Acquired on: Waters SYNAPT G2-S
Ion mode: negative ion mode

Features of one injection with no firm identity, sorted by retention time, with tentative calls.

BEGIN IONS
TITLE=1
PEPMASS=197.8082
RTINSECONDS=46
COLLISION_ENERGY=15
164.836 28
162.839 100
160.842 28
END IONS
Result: Likely inorganic or metal-containing ion. (p = 0.80)

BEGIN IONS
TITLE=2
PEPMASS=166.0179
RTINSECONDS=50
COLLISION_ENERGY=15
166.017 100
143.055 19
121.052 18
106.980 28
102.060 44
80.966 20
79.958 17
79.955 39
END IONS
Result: Tentative composition C4H8NO4S-. This scan alone may not settle the call.

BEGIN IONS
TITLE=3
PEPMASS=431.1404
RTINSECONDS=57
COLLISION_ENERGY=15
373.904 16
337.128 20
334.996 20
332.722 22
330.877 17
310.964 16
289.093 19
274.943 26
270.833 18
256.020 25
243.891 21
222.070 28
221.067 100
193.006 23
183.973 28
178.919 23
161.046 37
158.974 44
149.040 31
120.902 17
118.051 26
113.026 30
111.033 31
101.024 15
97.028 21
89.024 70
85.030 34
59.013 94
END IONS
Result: Tentative composition C15H27O14-. This scan alone may not settle the call. Much of the strong signal is not assigned to this ion.

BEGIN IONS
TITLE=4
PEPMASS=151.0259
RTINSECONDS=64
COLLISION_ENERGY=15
151.026 78 C5H3N4O2- precursor
116.011 8
110.938 5
108.020 100 C4H2N3O-
87.981 9
69.084 7
50.990 5
END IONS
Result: Ion C5H3N4O2-, likely [M-H]- of C5H4N4O2; structure open. This scan alone may not settle the call. (p = 0.82).
Structure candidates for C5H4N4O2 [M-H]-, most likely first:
  31% Oxypurinol, O=c1nc2[nH][nH]cc-2c(=O)[nH]1
  69% something else

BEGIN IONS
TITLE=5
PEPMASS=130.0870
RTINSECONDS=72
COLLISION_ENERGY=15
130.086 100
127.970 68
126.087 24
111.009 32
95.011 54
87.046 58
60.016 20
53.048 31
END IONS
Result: Tentative composition C6H12NO2-. This scan alone may not settle the call. Much of the strong signal is not assigned to this ion.

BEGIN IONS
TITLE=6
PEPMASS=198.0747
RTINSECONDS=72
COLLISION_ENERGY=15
195.045 5
131.091 7
130.166 9
130.087 100 C6H12NO2-
89.022 9
53.059 8
END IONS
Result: Tentative composition C7H13NNaO4-. This ion alone may not settle the call. (p = 0.71)

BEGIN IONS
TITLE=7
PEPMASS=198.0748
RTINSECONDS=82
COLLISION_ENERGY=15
130.087 100 C6H12NO2-
82.005 9
END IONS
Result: Tentative composition C7H13NNaO4-. This ion alone may not settle the call. (p = 0.71)

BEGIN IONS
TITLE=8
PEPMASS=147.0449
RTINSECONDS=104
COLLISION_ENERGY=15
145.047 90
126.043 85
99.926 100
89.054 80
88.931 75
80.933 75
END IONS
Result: Ion formula C9H7O2-; adduct and structure open. Possibly formed in the source. Much of the strong signal is not assigned to this ion.

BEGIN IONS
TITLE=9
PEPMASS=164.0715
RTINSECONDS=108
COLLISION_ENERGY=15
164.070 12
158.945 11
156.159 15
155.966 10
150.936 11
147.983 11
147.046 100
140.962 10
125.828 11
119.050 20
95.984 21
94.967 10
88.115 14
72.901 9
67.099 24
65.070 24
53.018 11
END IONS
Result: Tentative composition C9H10NO2-. This scan alone may not settle the call. Much of the strong signal is not assigned to this ion.

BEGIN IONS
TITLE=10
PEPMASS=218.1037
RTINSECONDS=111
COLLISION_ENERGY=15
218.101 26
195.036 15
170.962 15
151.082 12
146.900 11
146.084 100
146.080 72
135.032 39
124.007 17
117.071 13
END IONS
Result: Ion C9H16NO5-, likely [M-H]- of C9H17NO5; structure open. Much of the strong signal is not assigned to this ion.

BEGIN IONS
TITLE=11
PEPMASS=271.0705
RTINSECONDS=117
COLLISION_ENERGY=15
258.165 3
251.880 3
247.093 4
242.086 4
237.841 3
226.878 3
226.067 4
225.065 42 C11H10N2NaO2-
204.088 6
203.083 100 C11H11N2O2-
201.093 2
197.949 4
164.142 6
159.092 33 C10H11N2-
157.081 3
142.067 27 C10H8N-
134.024 5
131.141 2
131.070 3
124.094 3
117.054 5
117.048 4
116.050 85 C8H6N-
110.042 3
87.087 3
58.972 4
58.943 2
58.901 5
END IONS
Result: Tentative composition C12H12N2NaO4-. This ion alone may not settle the call. (p = 0.89)

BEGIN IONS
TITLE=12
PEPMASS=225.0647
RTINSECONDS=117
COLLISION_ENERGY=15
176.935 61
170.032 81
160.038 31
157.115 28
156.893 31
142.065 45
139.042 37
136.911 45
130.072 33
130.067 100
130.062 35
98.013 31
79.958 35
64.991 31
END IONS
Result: Tentative composition C11H10N2NaO2-. This ion alone may not settle the call. Much of the strong signal is not assigned to this ion.

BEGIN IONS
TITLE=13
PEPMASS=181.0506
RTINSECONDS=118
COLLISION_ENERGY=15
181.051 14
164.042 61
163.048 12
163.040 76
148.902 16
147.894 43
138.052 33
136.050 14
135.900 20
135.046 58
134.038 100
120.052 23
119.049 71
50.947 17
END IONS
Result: Ion formula C9H9O4-; adduct and structure open. Much of the strong signal is not assigned to this ion.

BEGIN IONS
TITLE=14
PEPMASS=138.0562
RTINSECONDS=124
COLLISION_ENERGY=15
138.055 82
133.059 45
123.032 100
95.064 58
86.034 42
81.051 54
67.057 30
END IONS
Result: Ion C7H8NO2-, likely [M-H]- of C7H9NO2; structure open.

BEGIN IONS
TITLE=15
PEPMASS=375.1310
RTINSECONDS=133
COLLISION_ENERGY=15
359.129 12
335.183 11
298.072 9 C16H12NO5-
296.071 16
261.793 27
256.099 9
255.090 100 C13H11N4O2-
243.834 9
243.088 14 C12H11N4O2-
243.076 9
241.074 23 C12H9N4O2-
241.012 18
227.080 9
222.990 9
212.083 47 C12H10N3O-
203.035 13 C11H7O4-
200.849 15
197.058 11 C8H9N2O4-
169.079 9
166.025 13 C6H4N3O3-
153.068 9 C7H9N2O2-
151.926 10
149.907 11
143.070 9
113.023 9
87.010 10
86.977 15
57.974 16
END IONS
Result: [M-H]- of C17H20N4O6; best candidate, uncertain: Riboflavin, Cc1cc2nc3c(=O)[nH]c(=O)nc-3n(CC(O)C(O)C(O)CO)c2cc1C. Likely class: Pteridines and derivatives. (p = 0.58).
Structure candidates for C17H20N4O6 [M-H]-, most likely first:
  58% Riboflavin, Cc1cc2nc3c(=O)[nH]c(=O)nc-3n(CC(O)C(O)C(O)CO)c2cc1C
  42% something else
